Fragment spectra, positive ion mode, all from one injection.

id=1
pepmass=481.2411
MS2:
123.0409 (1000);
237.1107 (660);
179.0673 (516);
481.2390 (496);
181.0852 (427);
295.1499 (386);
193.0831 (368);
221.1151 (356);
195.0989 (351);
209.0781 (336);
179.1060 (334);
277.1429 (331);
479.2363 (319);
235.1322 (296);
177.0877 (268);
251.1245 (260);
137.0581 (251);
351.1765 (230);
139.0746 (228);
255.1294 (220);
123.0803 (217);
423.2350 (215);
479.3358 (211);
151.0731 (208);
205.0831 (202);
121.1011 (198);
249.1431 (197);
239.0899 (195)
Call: Likely formula C23H38O9 ([M+Na]+, ion C23H38NaO9+). Estimated probability 0.73. Elutes at 559 s.
Peak assignments: 351.1765: C17H28NaO6+ (loss of C6H10O3) | 251.1245: C12H20NaO4+ | 221.1151: C11H18NaO3+ | 205.0831: C10H14NaO3+ | 179.1060: C11H15O2+ | 151.0731: C7H12NaO2+ | 139.0746: C8H11O2+ | 123.0803: C8H11O+ | 121.1011: C9H13+

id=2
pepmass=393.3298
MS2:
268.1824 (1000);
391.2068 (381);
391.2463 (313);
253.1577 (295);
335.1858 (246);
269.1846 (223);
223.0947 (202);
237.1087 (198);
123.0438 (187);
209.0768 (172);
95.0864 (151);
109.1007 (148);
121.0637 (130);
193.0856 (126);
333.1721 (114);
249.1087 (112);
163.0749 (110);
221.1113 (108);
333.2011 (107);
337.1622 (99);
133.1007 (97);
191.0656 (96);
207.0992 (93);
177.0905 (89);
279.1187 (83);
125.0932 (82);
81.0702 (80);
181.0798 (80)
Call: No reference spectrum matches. No confident formula. By mass alone: 95.0864 C7H11+, 81.0702 C6H9+. Elutes at 583 s.

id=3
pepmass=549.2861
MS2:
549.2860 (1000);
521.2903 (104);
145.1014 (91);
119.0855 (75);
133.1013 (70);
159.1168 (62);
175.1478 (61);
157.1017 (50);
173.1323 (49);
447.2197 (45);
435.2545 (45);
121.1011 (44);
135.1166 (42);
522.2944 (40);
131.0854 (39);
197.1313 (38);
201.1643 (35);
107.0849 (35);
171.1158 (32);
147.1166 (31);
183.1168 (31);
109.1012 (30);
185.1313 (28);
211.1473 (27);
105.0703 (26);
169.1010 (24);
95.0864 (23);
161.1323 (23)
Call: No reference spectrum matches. Formula candidates: C33H41O7+, score 0.17. Losses from the precursor: CO to 521.2903. By mass alone: 161.1323 C12H17+, 159.1168 C12H15+, 157.1017 C12H13+, 147.1166 C11H15+, 145.1014 C11H13+, 135.1166 C10H15+, 133.1013 C10H13+, 131.0854 C10H11+, 121.1011 C9H13+, 119.0855 C9H11+, 109.1012 C8H13+, 105.0703 C8H9+, 95.0864 C7H11+. Elutes at 542 s.

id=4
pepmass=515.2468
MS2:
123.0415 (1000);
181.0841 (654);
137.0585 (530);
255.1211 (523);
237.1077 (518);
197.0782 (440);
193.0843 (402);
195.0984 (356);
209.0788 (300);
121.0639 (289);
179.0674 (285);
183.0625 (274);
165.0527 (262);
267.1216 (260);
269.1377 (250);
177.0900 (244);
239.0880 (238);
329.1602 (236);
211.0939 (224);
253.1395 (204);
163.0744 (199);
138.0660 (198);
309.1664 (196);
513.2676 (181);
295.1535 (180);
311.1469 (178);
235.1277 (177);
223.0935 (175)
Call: Tentative composition C21H35N6O9+. The call may need more than this one scan. Estimated probability 0.61. Elutes at 539 s.
Peak assignments: 329.1602: C16H25O7+ (loss of C5H10N6O2) | 138.0660: C6H8N3O+

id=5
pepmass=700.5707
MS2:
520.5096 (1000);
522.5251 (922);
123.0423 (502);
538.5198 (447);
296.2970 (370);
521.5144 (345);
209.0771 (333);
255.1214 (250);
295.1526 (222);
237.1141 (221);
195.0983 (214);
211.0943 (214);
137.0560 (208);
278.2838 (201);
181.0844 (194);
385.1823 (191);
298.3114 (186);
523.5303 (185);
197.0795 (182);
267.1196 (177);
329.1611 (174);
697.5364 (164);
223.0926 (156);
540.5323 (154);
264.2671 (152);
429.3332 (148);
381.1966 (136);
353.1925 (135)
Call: Tentative composition C40H78NO8+. Estimated probability 0.83. Elutes at 587 s.
Peak assignments: 540.5323: C34H70NO3+ (loss of C6H8O5) | 538.5198: C34H68NO3+ (loss of C6H10O5) | 522.5251: C34H68NO2+ (loss of C6H10O6) | 520.5096: C34H66NO2+ (loss of C6H12O6) | 329.1611: C16H25O7+ | 298.3114: C19H40NO+ | 296.2970: C19H38NO+ | 278.2838: C19H36N+ | 264.2671: C18H34N+

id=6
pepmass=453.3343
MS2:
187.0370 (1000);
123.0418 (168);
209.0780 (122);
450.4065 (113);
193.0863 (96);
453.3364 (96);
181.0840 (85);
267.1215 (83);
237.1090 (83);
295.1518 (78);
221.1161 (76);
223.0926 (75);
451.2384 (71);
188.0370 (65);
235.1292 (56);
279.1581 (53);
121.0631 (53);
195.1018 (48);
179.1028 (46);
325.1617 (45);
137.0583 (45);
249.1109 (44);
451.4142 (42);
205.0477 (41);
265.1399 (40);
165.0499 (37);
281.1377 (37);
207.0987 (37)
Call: Tentative composition C28H46NaO3+. Estimated probability 0.59. Elutes at 597 s.
Peak assignments: 453.3364: C28H46NaO3+ (precursor) | 187.0370: C9H8NaO3+
Ranked candidates for C28H46O3 [M+Na]+: 11% Cc1cc(O)c(C=O)c2c1OC(C)(CCCC(C)CCCC(C)CCCC(C)C)CC2 | 6% CC(=CCC1=C(O)C(C)=C(C)C(=O)C1=O)CCCC(C)CCCC(C)CCCC(C)C | 5% Cc1c(O)cc2c(c1C)OC(C)(CCCC(C)CCCC(C)CCCC(C)C)CC2=O | 5% CC(=O)c1c(O)ccc2c1OC(C)(CCCC(C)CCCC(C)CCCC(C)C)CC2 | 5% Cc1c(O)cc2c(c1C=O)OC(C)(CCCC(C)CCCC(C)CCCC(C)C)CC2 | 68% none of these

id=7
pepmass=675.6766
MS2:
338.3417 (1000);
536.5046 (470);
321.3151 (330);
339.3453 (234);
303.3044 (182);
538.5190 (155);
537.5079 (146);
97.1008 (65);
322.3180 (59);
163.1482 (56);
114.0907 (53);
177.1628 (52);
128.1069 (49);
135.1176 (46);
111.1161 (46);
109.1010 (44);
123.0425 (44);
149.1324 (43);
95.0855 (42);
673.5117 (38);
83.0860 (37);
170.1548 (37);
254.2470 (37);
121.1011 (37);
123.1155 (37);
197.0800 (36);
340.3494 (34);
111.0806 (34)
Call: Tentative composition C44H87N2O2+. Estimated probability 0.59. Elutes at 547 s.
Peak assignments: 338.3417: C22H44NO+ | 321.3151: C22H41O+ | 303.3044: C22H39+ | 177.1628: C13H21+ | 163.1482: C12H19+ | 149.1324: C11H17+ | 135.1176: C10H15+ | 128.1069: C7H14NO+ | 114.0907: C6H12NO+ | 111.1161: C8H15+ | 109.1010: C8H13+ | 97.1008: C7H13+ | 95.0855: C7H11+

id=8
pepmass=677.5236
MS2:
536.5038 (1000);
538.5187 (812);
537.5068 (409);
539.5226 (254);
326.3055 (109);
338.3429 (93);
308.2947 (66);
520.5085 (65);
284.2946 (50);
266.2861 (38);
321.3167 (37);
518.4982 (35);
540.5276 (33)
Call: Tentatively the lipid PE-Cer 34:1;O3 (C36H73N2O7P, [M+H]+). Estimated probability 0.60. Elutes at 551 s.
Peak assignments: 538.5187: C34H68NO3+ (loss of C2H6NO4P) | 536.5038: C34H66NO3+ (loss of C2H8NO4P) | 520.5085: C34H66NO2+ (loss of C2H8NO5P) | 338.3429: C22H44NO+ | 326.3055: C20H40NO2+ | 308.2947: C20H38NO+ | 284.2946: C18H38NO+

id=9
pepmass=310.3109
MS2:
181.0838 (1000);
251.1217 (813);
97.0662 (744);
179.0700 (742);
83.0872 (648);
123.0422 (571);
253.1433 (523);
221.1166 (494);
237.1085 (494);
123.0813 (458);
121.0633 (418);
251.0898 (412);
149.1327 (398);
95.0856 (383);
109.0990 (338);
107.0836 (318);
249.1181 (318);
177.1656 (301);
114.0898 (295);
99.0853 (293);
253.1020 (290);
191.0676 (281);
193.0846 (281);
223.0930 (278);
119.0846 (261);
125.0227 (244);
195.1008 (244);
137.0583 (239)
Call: Tentative composition C20H40NO+. Some main peaks are unassigned, so the spectrum may be mixed. Elutes at 539 s.

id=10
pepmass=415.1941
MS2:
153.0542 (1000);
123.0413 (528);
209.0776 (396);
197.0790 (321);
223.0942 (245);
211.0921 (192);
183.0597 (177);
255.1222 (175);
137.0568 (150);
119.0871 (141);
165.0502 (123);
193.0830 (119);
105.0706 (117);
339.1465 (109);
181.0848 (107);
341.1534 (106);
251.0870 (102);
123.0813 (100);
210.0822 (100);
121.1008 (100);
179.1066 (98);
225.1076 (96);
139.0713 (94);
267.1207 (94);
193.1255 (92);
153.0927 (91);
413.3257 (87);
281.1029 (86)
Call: Tentative composition C20H31O9+. A better scan would help confirm this. Some main peaks are unassigned, so the spectrum may be mixed. Elutes at 586 s.

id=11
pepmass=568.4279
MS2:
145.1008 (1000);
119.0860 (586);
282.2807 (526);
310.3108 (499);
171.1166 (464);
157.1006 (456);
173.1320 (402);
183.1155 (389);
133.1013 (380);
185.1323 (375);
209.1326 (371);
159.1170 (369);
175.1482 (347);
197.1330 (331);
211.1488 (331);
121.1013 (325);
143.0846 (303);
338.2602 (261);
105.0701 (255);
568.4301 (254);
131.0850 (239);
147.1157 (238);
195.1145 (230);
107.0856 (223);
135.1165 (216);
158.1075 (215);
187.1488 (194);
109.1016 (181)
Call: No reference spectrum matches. Formula candidates: C36H59NO2P+, score 0.09. By mass alone: 159.1170 C12H15+, 135.1165 C10H15+, 133.1013 C10H13+, 121.1013 C9H13+, 119.0860 C9H11+, 109.1016 C8H13+, 107.0856 C8H11+, 105.0701 C8H9+. Elutes at 542 s.

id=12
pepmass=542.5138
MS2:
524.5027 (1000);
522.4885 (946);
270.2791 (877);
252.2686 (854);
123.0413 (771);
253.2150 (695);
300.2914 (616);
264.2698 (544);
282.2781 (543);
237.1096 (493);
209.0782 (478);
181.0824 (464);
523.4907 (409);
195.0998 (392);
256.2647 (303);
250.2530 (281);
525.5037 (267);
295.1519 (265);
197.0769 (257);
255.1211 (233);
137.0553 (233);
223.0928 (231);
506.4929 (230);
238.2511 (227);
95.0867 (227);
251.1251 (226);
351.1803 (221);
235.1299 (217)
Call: Tentative composition C33H68NO4+. Elutes at 596 s.

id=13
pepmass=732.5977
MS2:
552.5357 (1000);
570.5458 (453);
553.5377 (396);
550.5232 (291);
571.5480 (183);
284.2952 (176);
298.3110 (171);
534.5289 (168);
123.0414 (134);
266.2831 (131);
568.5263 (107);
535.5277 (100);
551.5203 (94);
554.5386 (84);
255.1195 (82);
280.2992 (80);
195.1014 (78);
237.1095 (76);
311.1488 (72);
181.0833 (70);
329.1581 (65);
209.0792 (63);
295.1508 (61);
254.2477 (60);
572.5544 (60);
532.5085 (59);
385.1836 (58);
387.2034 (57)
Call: Likely formula C41H81NO9 ([M+H]+, ion C41H82NO9+). Likely class: Sphingolipids. Estimated probability 0.95. Elutes at 578 s.
Peak assignments: 570.5458: C35H72NO4+ (loss of C6H10O5) | 568.5263: C35H70NO4+ (loss of C6H12O5) | 552.5357: C35H70NO3+ (loss of C6H12O6) | 551.5203: C39H67O+ (loss of C2H15NO8) | 550.5232: C35H68NO3+ (loss of C6H14O6) | 535.5277: C39H67+ (loss of C2H15NO9) | 534.5289: C35H68NO2+ (loss of C6H14O7) | 387.2034: C19H31O8+ | 329.1581: C16H25O7+ | 311.1488: C16H23O6+ | 298.3110: C19H40NO+ | 284.2952: C18H38NO+ | 280.2992: C19H38N+ | 266.2831: C18H36N+ | 254.2477: C16H32NO+

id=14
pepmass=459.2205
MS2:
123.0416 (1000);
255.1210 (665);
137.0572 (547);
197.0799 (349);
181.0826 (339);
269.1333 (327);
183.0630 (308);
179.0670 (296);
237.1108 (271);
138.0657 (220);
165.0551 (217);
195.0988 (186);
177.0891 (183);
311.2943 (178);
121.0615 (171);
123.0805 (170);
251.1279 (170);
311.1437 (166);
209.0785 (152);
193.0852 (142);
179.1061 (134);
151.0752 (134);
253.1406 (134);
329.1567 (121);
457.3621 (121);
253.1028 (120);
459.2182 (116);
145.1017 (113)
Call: Tentative composition C20H36NaO10+. This ion alone may not settle the call. Estimated probability 0.85. Elutes at 538 s.
Peak assignments: 459.2182: C20H36NaO10+ (precursor) | 329.1567: C14H26NaO7+ (loss of C6H10O3) | 253.1406: C12H22NaO4+ | 253.1028: C11H18NaO5+ | 251.1279: C14H19O4+ | 179.1061: C11H15O2+ | 165.0551: C9H9O3+ | 151.0752: C9H11O2+ | 145.1017: C11H13+ | 123.0805: C8H11O+

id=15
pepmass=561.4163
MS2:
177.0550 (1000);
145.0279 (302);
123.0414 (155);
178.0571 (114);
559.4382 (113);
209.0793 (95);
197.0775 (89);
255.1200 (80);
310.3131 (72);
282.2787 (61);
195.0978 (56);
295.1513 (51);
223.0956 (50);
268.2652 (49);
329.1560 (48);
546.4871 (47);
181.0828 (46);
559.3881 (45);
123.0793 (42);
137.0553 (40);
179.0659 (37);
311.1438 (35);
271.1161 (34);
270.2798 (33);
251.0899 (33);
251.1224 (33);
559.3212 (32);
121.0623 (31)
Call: Likely formula C34H56O6 ([M+H]+, ion C34H57O6+). Likely class: Cinnamic acids and derivatives. Estimated probability 0.80. Elutes at 570 s.
Peak assignments: 177.0550: C10H9O3+ | 145.0279: C9H5O2+ | 123.0793: C8H11O+

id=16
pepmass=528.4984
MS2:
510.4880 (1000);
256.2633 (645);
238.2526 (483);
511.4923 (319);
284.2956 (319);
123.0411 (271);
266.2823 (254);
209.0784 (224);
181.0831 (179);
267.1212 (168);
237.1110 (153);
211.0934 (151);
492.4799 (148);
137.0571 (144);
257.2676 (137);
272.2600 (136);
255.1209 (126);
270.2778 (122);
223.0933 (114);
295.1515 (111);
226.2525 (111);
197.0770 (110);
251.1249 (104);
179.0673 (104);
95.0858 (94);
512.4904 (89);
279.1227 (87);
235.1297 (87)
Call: Likely the lipid Cer 32:0;O3 (C32H65NO4, [M+H]+). Estimated probability 0.75. Elutes at 598 s.
Peak assignments: 510.4880: C32H64NO3+ (loss of H2O) | 492.4799: C32H62NO2+ (loss of 2 H2O) | 284.2956: C18H38NO+ | 272.2600: C16H34NO2+ | 270.2778: C17H36NO+ | 266.2823: C18H36N+ | 256.2633: C16H34NO+ | 238.2526: C16H32N+ | 226.2525: C15H32N+ | 95.0858: C7H11+

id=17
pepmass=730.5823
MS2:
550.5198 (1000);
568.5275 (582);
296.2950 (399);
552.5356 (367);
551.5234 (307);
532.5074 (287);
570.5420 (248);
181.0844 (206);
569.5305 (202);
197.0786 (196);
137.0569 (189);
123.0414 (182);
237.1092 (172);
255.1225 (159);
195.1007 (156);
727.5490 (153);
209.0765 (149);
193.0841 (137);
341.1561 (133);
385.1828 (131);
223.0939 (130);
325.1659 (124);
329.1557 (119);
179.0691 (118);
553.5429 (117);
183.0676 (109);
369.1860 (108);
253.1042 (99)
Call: Likely the lipid HexCer 35:1;O3 (C41H79NO9, [M+H]+). Estimated probability 0.88. Elutes at 572 s.
Peak assignments: 570.5420: C35H72NO4+ (loss of C6H8O5) | 568.5275: C35H70NO4+ (loss of C6H10O5) | 552.5356: C35H70NO3+ (loss of C6H10O6) | 550.5198: C35H68NO3+ (loss of C6H12O6) | 532.5074: C35H66NO2+ (loss of C6H14O7) | 325.1659: C17H25O6+ | 296.2950: C19H38NO+

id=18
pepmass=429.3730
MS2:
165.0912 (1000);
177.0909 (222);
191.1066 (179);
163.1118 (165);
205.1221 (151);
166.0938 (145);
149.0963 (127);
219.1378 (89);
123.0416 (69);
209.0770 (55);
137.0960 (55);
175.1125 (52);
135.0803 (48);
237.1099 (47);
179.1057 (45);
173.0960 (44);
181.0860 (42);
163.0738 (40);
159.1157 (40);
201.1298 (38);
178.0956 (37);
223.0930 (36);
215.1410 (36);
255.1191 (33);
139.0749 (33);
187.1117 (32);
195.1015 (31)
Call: Tentative composition C29H49O2+. Estimated probability 0.58. Elutes at 589 s.
Peak assignments: 219.1378: C14H19O2+ | 205.1221: C13H17O2+ | 191.1066: C12H15O2+ | 179.1057: C11H15O2+ | 175.1125: C12H15O+ | 173.0960: C12H13O+ | 165.0912: C10H13O2+ | 163.1118: C11H15O+ | 149.0963: C10H13O+ | 137.0960: C9H13O+ | 135.0803: C9H11O+
Ranked candidates: 30% Cc1c(C)c2c(c(C)c1O)C=CC(C)(CCCC(C)CCCC(C)CCCC(C)C)O2 as [M+H]+ | 7% Tocopherylquinone, CC1=C(C)C(=O)C(CCC(C)(O)CCCC(C)CCCC(C)CCCC(C)C)=C(C)C1=O as [M+H-H2O]+ | 63% none of these

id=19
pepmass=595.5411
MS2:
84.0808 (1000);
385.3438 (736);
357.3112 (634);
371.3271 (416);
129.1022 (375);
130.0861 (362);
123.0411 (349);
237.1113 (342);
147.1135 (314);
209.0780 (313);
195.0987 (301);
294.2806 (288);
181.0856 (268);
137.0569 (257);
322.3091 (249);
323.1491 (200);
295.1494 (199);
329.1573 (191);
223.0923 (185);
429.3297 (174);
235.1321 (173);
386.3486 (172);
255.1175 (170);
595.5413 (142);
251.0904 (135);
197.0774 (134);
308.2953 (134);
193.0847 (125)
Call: [M+H]+ of C36H70N2O4; a weak lead is 6-(hexadecanoylamino)-2-(tetradecanoylamino)hexanoic acid, CCCCCCCCCCCCCCCC(=O)NCCCCC(NC(=O)CCCCCCCCCCCCC)C(=O)O or something close to it. Estimated probability 0.52. Elutes at 592 s.
Peak assignments: 595.5413: C36H71N2O4+ (precursor) | 385.3438: C22H45N2O3+ | 371.3271: C21H43N2O3+ | 357.3112: C20H41N2O3+ | 322.3091: C21H40NO+ | 308.2953: C20H38NO+ | 294.2806: C19H36NO+ | 147.1135: C6H15N2O2+ | 130.0861: C6H12NO2+ | 129.1022: C6H13N2O+ | 84.0808: C5H10N+
Ranked candidates for C36H70N2O4 [M+H]+: 23% 6-(hexadecanoylamino)-2-(tetradecanoylamino)hexanoic acid, CCCCCCCCCCCCCCCC(=O)NCCCCC(NC(=O)CCCCCCCCCCCCC)C(=O)O | 20% 2-(hexadecanoylamino)-6-(tetradecanoylamino)hexanoic acid, CCCCCCCCCCCCCCCC(=O)NC(CCCCNC(=O)CCCCCCCCCCCCC)C(=O)O | 57% none of these

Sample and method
Organism or sample type: Ceratotherium simum simum
MS platform: maXis
Preparation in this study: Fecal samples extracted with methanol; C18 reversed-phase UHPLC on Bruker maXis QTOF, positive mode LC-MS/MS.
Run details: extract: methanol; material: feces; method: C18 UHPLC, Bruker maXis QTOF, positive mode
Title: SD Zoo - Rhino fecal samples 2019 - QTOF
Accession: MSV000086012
